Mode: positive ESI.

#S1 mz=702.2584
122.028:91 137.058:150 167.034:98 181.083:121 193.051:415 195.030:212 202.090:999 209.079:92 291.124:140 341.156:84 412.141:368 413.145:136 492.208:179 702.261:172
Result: No confident formula. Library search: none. Retention 4.0 min.

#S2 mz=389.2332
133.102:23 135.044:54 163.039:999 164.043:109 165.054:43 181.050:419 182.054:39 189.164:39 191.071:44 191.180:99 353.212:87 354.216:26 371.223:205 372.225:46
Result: Neutral losses: H2O to 371.223. [M+H]+ of C23H32O5; a weak lead is Mer-NF5003E, CC1CCC2C(C)(C)C(O)CCC2(C)C12Cc1c(O)cc(CO)c(C=O)c1O2 or something close to it. Retention 4.4 min.
Candidates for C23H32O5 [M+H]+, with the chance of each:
Mer-NF5003E, CC1CCC2C(C)(C)C(O)CCC2(C)C12Cc1c(O)cc(CO)c(C=O)c1O2 0.36
Myrothecisin D, CC1CCC2C(=CCC(O)C2(C)C)C1(C)Cc1c(O)cc(CO)c(C=O)c1O 0.19
CC1CCC2C(C)(C)C(O)CCC2(C)C12Cc1c(cc(CO)c(C=O)c1O)O2 0.13
not listed 0.32

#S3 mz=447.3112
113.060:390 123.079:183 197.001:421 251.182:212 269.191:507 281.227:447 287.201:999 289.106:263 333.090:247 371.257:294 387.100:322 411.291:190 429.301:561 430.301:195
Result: Neutral losses: H2O to 429.301, 2 H2O to 411.291. C27H43O5+; most likely C27H42O5 as [M+H]+. No structure assigned. Retention 4.0 min.

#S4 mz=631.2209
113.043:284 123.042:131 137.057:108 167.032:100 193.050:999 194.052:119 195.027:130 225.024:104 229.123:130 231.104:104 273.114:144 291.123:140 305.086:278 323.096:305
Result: No confident formula. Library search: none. Retention 4.2 min.

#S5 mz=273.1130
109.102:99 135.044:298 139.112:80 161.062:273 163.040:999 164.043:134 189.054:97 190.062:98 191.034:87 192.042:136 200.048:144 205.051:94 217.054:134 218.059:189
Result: C16H17O4+; most likely C16H16O4 as [M+H]+. No structure assigned. Retention 3.9 min.
Candidates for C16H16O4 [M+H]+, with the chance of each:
4-methyl-5,7-bis(prop-2-enoxy)chromen-2-one, C=CCOc1cc(OCC=C)c2c(C)cc(=O)oc2c1 0.07
6,7-diallyloxy-4-methylcoumarin, C=CCOc1cc2oc(=O)cc(C)c2cc1OCC=C 0.07
7,8-diallyloxy-4-methylcoumarin, C=CCOc1ccc2c(C)cc(=O)oc2c1OCC=C 0.06
not listed 0.80

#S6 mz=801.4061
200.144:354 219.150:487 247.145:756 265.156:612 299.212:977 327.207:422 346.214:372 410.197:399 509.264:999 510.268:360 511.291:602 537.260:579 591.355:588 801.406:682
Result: No confident formula. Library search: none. Retention 4.1 min.

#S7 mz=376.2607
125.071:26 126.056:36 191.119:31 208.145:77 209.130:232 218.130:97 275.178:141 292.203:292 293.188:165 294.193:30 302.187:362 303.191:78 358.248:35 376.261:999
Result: Peaks explained: 302.187 C17H24N3O2+, 292.203 C16H26N3O2+, 209.130 C11H17N2O2+. Likely CC(C)(C)C(=O)Nc1cc(NC(=O)C(C)(C)C)cc(NC(=O)C(C)(C)C)c1 (C21H33N3O3, [M+H]+). Retention 4.4 min.
Candidates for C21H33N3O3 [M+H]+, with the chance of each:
CC(C)(C)C(=O)Nc1cc(NC(=O)C(C)(C)C)cc(NC(=O)C(C)(C)C)c1 0.70
not listed 0.30

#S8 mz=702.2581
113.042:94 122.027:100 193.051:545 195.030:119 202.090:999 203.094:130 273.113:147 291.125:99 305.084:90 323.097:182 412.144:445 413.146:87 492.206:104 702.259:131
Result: No confident formula. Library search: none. Retention 3.8 min.

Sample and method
Sample origin: Eucasphaeria capensis
MS platform: impact HD
Preparation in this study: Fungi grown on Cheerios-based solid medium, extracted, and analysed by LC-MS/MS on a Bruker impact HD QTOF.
Medium: Cheerios-based medium
Material: fungal culture extract
Data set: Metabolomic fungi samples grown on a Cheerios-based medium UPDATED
Keywords: Metabolomic, fungi, Microbes, Cheerios
